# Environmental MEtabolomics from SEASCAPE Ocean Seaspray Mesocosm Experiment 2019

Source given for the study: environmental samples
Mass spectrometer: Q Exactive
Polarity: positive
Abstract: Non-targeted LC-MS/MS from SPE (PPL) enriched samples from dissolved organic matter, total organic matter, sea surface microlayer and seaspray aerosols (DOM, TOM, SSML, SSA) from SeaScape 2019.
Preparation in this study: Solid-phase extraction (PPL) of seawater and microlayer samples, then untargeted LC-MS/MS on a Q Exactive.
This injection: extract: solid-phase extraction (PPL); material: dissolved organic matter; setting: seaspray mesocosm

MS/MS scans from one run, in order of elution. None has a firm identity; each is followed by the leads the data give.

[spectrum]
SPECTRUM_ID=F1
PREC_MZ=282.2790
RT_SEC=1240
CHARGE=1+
69.070|0.548 C5H9+
81.070|0.318 C6H9+
83.085|0.759 C6H11+
95.085|0.472 C7H11+
97.101|0.889 C7H13+
100.075|0.338 C5H10NO+
109.101|0.353 C8H13+
111.080|0.313 C7H11O+
111.117|0.466 C8H15+
114.091|0.554 C6H12NO+
121.101|0.418 C9H13+
125.096|0.316 C8H13O+
128.107|0.312 C7H14NO+
135.117|0.551 C10H15+
149.133|0.440 C11H17+
247.242|0.668 C18H31+ loss of H2O + NH3
265.252|0.456 C18H33O+ loss of NH3
282.279|1.000 C18H36NO+ (precursor)
Result: A weak lead: FA 18:1 amide, C18H35NO, [M+H]+.

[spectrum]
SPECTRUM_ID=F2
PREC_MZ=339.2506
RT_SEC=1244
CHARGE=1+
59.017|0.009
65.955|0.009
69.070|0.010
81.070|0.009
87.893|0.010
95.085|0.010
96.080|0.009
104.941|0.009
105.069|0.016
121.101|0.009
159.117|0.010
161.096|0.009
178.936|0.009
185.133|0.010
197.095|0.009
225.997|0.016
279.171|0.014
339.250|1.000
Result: Tentative composition C18H36NaO4+. This scan alone may not settle the call.

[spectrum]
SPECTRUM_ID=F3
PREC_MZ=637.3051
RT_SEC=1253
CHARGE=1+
50.024|0.059
73.899|0.058
107.057|0.057
147.117|0.187 C11H15+
239.047|0.165 C11H12O4P+
272.940|0.069
295.110|0.065 C15H20O4P+
324.389|0.065
337.023|1.000 C11H15O8P2+
393.085|0.699 C15H23O8P2+
421.834|0.058
449.837|0.065
469.120|0.222
523.424|0.062
525.180|0.390 C25H35O8P2+
581.241|0.151 C29H43O8P2+ loss of C4H8
607.041|0.061
610.261|0.057
Result: [M+H]+ of C33H50O8P2; best candidate, uncertain: CC(C)(C)c1ccc(OP2(=O)OCC3(CO2)COP(=O)(Oc2ccc(C(C)(C)C)cc2C(C)(C)C)OC3)c(C(C)(C)C)c1.
Structure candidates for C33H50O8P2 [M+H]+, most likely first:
  CC(C)(C)c1ccc(OP2(=O)OCC3(CO2)COP(=O)(Oc2ccc(C(C)(C)C)cc2C(C)(C)C)OC3)c(C(C)(C)C)c1 0.61
  other 0.39

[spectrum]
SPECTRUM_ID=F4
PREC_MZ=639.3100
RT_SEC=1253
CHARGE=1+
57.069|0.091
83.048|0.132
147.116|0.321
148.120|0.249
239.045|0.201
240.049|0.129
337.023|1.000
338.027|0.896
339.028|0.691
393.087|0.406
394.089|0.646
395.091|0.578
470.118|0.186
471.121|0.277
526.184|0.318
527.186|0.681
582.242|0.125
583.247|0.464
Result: Losses from the precursor: C4H8 to 583.247. Fragments with one fitting formula: 147.116 C11H15+, 57.069 C4H9+.

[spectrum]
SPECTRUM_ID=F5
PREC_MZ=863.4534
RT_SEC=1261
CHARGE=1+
79.022|0.028
133.085|0.043
158.048|0.028
181.046|0.028
205.019|0.027 C3H9O10+
345.734|0.030
349.162|0.028 C17H26NaO6+
393.153|0.062 C20H25O8+
395.221|0.125 C25H31O4+
459.881|0.027
521.287|0.078 C30H42NaO6+
691.418|0.051
693.398|0.170
694.398|0.073
735.412|0.066
737.386|0.442 C40H58NaO11+
738.386|0.161
863.453|1.000 C47H68NaO13+ (precursor)
Result: Likely formula C47H68O13 ([M+Na]+, ion C47H68NaO13+). Another ion of the same compound would help confirm this.

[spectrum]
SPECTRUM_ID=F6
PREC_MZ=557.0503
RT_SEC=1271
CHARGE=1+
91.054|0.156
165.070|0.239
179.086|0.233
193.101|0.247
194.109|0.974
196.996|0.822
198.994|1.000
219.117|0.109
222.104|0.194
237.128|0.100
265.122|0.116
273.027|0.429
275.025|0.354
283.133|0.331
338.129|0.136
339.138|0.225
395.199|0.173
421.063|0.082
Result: Fragments with one fitting formula: 91.054 C7H7+. Often a marker: 91.054 (benzyl or tropylium); isomers are possible.

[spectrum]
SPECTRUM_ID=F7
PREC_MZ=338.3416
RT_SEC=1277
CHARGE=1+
69.070|0.598 C5H9+
81.070|0.444 C6H9+
83.085|0.940 C6H11+
95.085|0.657 C7H11+
97.064|0.329 C6H9O+
97.101|1.000 C7H13+
100.076|0.423 C5H10NO+
109.101|0.469 C8H13+
111.080|0.356 C7H11O+
111.117|0.546 C8H15+
114.091|0.539 C6H12NO+
121.101|0.454 C9H13+
128.107|0.396 C7H14NO+
135.117|0.707 C10H15+
149.132|0.549 C11H17+
303.305|0.516 C22H39+ loss of H2O + NH3
321.315|0.362 C22H41O+ loss of NH3
338.341|0.643 C22H44NO+ (precursor)
Result: Likely formula C22H43NO ([M+H]+, ion C22H44NO+).

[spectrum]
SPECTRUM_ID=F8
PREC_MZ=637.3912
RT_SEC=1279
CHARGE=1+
83.085|0.130 C6H11+
165.031|0.768
169.047|0.192 C6H10NaO4+
175.097|0.140 C8H15O4+
197.078|0.163 C8H14NaO4+
213.113|0.145
227.128|0.136 C12H19O4+
241.063|0.296
297.124|0.389
353.187|1.000
367.136|0.238 C16H24NaO8+
381.152|0.407 C17H26NaO8+
449.286|0.182 C24H42NaO6+
463.303|0.231 C25H44NaO6+
491.335|0.217
505.347|0.347
525.217|0.117
637.394|0.385 C33H58NaO10+ (precursor)
Result: Tentative composition C33H58NaO10+. This scan alone may not settle the call.
